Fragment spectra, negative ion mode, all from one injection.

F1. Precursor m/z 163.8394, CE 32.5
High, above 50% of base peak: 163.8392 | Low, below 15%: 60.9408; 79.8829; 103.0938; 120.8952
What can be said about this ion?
Reads as inorganic or metal-containing ion. tR 256 s.

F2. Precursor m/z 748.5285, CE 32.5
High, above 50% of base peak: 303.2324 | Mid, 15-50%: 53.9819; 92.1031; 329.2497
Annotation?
Likely formula C43H76NO7P ([M-H]-, ion C43H75NO7P-). Class: Glycerophospholipids. tR 211 s.

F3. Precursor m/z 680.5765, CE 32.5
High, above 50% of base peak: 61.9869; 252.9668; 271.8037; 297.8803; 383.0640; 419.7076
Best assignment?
Reads as inorganic or metal-containing ion. tR 218 s.

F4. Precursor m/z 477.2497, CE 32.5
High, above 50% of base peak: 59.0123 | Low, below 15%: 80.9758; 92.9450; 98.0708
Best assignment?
Best ion formula, uncertain: C26H37O8-. This scan alone may not settle the call. Much of the strong signal is not assigned to this ion. tR 269 s.

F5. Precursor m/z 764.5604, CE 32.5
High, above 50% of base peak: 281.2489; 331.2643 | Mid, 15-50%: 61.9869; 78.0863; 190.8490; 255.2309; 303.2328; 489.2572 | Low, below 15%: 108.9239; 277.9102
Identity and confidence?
Best ion formula, uncertain: C44H79NO7P-. tR 211 s.

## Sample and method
Organism or sample type: Homo sapiens
Acquired on: Thermo Q Exactive Orbitrap
Extract: MeOH:MeCN:H2O (5:3:2)
Material: cultured CD34+-derived reticulocytes
Method: lipidomics, negative mode
Data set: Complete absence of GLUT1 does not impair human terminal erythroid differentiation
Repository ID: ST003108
